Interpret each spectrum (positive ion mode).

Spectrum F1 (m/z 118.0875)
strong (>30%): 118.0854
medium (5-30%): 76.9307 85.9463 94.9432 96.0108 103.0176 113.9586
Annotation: Ion formula probably C5H12NO2+. RT = 11.3 min

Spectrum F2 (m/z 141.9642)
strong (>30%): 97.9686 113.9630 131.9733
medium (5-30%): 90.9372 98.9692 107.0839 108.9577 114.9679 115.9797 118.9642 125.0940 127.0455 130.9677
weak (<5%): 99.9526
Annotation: Reads as inorganic or metal-containing ion. Confidence 0.80. RT = 11.8 min

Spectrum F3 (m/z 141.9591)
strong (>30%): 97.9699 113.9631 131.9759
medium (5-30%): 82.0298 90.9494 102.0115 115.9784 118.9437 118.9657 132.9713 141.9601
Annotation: Reads as inorganic or metal-containing ion. Confidence 0.80. RT = 11.8 min

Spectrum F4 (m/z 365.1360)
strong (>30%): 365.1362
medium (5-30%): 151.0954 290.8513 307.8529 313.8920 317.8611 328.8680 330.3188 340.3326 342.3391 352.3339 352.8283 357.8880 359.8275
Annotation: Ion formula C20H22NaO5+; adduct and structure open. Another ion of the same compound would help confirm this. RT = 11.3 min

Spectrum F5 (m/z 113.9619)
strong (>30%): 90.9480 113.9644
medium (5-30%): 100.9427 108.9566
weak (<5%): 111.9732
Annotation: Reads as inorganic or metal-containing ion. This scan alone may not settle the call. Confidence 0.78. RT = 12.0 min

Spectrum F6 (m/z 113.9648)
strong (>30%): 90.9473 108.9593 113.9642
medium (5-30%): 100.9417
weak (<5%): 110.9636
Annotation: Reads as iron adduct ion (FeC2H4NO+). Confidence 0.96. RT = 12.0 min

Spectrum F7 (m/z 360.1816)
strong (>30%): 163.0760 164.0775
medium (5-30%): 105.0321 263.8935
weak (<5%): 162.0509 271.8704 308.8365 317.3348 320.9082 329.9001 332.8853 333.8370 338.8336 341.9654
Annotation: [M+NH4]+ of C20H22O5; best candidate, uncertain: Di(propylene glycol) dibenzoate, CC(COCC(C)OC(=O)c1ccccc1)OC(=O)c1ccccc1. Likely class: Benzene and substituted derivatives. This scan alone may not settle the call. Confidence 0.56. RT = 11.7 min.
Assigned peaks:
  163.0760: C10H11O2+
Ranked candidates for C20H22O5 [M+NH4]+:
  Di(propylene glycol) dibenzoate, CC(COCC(C)OC(=O)c1ccccc1)OC(=O)c1ccccc1, p=56%
  2-(2-benzoyloxypropoxy)propyl benzoate, CC(COC(=O)c1ccccc1)OCC(C)OC(=O)c1ccccc1, p=10%
  2-(1-benzoyloxypropan-2-yloxy)propyl benzoate, CC(COC(=O)c1ccccc1)OC(C)COC(=O)c1ccccc1, p=5%
  3-(3-benzoyloxypropoxy)propyl benzoate, O=C(OCCCOCCCOC(=O)c1ccccc1)c1ccccc1, p=4%
  none of these, p=25%

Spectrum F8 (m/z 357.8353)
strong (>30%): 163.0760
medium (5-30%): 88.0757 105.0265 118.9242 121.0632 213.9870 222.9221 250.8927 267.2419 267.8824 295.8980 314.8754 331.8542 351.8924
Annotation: Reads as inorganic or metal-containing ion. Confidence 0.65. RT = 11.6 min

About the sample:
Source: Homo sapiens
Mass spectrometer: maXis
Material: feces
Data set: Danone fermentation study
